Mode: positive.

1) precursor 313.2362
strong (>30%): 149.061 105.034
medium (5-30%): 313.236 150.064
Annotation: Ranked ion formulas (unconfirmed): C18H33O4+ (72% of fragment height). RT = 378 s

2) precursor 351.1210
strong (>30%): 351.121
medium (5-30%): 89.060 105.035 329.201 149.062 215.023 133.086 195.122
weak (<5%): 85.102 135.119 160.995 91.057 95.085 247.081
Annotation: The ion is C21H19O5+. A better scan would help confirm this. RT = 381 s

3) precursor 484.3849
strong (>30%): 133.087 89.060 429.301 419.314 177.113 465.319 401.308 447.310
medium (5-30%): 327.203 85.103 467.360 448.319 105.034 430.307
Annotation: Tentative composition C24H54NO8+. A better scan would help confirm this. RT = 385 s

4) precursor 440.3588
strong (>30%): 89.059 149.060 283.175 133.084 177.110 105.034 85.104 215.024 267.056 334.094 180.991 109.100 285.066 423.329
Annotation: C22H50NO7+; most likely C22H46O7 as [M+NH4]+. No structure assigned. Some main peaks are unassigned, so the spectrum may be mixed. RT = 385 s

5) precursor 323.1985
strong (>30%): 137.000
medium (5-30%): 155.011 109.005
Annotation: Likely butyl 3-dibutoxyphosphorylpropanoate, CCCCOC(=O)CCP(=O)(OCCCC)OCCCC (C15H31O5P, [M+H]+). Estimated probability 0.72. RT = 388 s.
Structure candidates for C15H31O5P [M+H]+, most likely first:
  butyl 3-dibutoxyphosphorylpropanoate, CCCCOC(=O)CCP(=O)(OCCCC)OCCCC (0.72)
  something else (0.28)
Peak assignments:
  109.005 C2H6O3P+
  137.000 C3H6O4P+
  155.011 C3H8O5P+

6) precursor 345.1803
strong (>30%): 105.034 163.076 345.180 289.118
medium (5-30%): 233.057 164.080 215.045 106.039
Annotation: C15H31NaO5P+; most likely C15H31O5P as [M+Na]+. No structure assigned. A better scan would help confirm this. Estimated probability 0.73. RT = 388 s.
Structure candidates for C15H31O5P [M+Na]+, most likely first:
  butyl 3-dibutoxyphosphorylpropanoate, CCCCOC(=O)CCP(=O)(OCCCC)OCCCC (0.33)
  butyl 2-dibutoxyphosphorylpropanoate, CCCCOC(=O)C(C)P(=O)(OCCCC)OCCCC (0.05)
  something else (0.62)
Peak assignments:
  105.034 C7H5O+
  163.076 C10H11O2+
  215.045 C7H13NaO4P+
  233.057 C7H15NaO5P+
  289.118 C11H23NaO5P+ loss of C4H8
  345.180 C15H31NaO5P+ (precursor)

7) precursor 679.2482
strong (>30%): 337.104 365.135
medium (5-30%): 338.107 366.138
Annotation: Ranked ion formulas (unconfirmed): C29H43O18+ (100% of fragment height). RT = 397 s

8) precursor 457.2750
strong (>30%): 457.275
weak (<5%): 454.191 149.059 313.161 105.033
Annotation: The ion is C22H42NaO8+. A better scan would help confirm this. Estimated probability 0.96. RT = 400 s.
Peak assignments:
  313.161 C14H26NaO6+
  457.275 C22H42NaO8+ (precursor)

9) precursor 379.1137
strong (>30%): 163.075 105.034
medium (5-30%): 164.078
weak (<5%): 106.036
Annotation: C20H20NaO6+; most likely C20H20O6 as [M+Na]+. No structure assigned. Likely class: Benzene and substituted derivatives. Estimated probability 0.81. RT = 400 s.
Structure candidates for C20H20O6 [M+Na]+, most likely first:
  CC(COC(=O)C(C)OC(=O)c1ccccc1)OC(=O)c1ccccc1 (in silico) (0.06)
  CC(COC(=O)c1ccccc1)OC(=O)C(C)OC(=O)c1ccccc1 (in silico) (0.04)
  something else (0.90)
Peak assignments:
  105.034 C7H5O+

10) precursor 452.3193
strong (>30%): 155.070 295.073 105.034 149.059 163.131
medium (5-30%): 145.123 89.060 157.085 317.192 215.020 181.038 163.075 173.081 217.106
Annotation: [M+NH4]+ of C22H42O8; best candidate, uncertain: Bis[2-(2-butoxyethoxy)ethyl] hexandioate, CCCCOCCOCCOC(=O)CCCCC(=O)OCCOCCOCCCC. Estimated probability 0.63. RT = 402 s.
Structure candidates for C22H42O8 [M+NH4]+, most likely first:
  Bis[2-(2-butoxyethoxy)ethyl] hexandioate, CCCCOCCOCCOC(=O)CCCCC(=O)OCCOCCOCCCC (0.63)
  bis[2-[2-(2-methylpropoxy)ethoxy]ethyl] hexanedioate, CC(C)COCCOCCOC(=O)CCCCC(=O)OCCOCCOCC(C)C (0.05)
  something else (0.32)
Peak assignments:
  89.060 C4H9O2+
  105.034 C7H5O+
  145.123 C8H17O2+
  149.059 C9H9O2+
  155.070 C8H11O3+
  157.085 C8H13O3+
  163.075 C10H11O2+
  163.131 C8H19O3+
  173.081 C8H13O4+
  217.106 C10H17O5+

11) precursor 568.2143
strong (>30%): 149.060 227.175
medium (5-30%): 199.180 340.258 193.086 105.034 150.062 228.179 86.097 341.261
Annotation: C30H34NO10+; most likely C30H30O10 as [M+NH4]+. No structure assigned. A better scan would help confirm this. Estimated probability 0.88. RT = 403 s.
Structure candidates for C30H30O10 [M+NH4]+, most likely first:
  O=C(OCCOCCOC(=O)c1ccccc1C(=O)OCCOCCOC(=O)c1ccccc1)c1ccccc1 (in silico) (0.12)
  O=C(OCCOCCOC(=O)c1ccc(C(=O)OCCOCCOC(=O)c2ccccc2)cc1)c1ccccc1 (in silico) (0.05)
  something else (0.83)
Peak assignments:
  105.034 C7H5O+
  149.060 C9H9O2+
  193.086 C11H13O3+

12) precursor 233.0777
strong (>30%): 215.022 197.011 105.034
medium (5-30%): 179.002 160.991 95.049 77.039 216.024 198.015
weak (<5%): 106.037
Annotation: The ion is C11H14NaO4+. Another ion of the same compound would help confirm this. Some main peaks are unassigned, so the spectrum may be mixed. RT = 403 s

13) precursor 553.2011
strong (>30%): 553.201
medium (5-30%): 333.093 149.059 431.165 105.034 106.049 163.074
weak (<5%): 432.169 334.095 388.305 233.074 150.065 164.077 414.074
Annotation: C28H34NaO10+; most likely C28H34O10 as [M+Na]+. No structure assigned. Estimated probability 0.73. RT = 408 s.
Structure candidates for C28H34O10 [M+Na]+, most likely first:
  bis[2-(2-benzoyloxyethoxy)ethyl] hexanedioate, O=C(CCCCC(=O)OCCOCCOC(=O)c1ccccc1)OCCOCCOC(=O)c1ccccc1 (0.07)
  O=C(CCC(=O)OCCOCCOC(=O)c1ccccc1)OCCCOCCCOC(=O)c1ccccc1 (in silico) (0.04)
  something else (0.89)
Peak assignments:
  105.034 C7H5O+
  333.093 C15H18NaO7+
  431.165 C21H28NaO8+
  553.201 C28H34NaO10+ (precursor)

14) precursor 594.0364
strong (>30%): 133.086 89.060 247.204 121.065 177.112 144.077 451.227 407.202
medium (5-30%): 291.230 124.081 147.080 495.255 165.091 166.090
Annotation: By mass alone: 89.060 C4H9O2+. Often a marker: 89.060 (polyethylene glycol unit); isomers are possible. RT = 413 s

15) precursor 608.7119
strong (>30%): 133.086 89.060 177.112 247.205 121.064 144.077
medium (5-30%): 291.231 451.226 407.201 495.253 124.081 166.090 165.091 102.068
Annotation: By mass alone: 89.060 C4H9O2+. Often a marker: 89.060 (polyethylene glycol unit); isomers are possible. RT = 413 s

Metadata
Sample origin: Homo sapiens
Acquired on: maXis
Preparation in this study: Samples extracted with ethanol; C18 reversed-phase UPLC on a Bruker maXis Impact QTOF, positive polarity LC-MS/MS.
Method: C18 RP-UPLC maXis Impact positive mode
Clinical group: healthy late preterm infant
Material: oral cavity swab
Tags: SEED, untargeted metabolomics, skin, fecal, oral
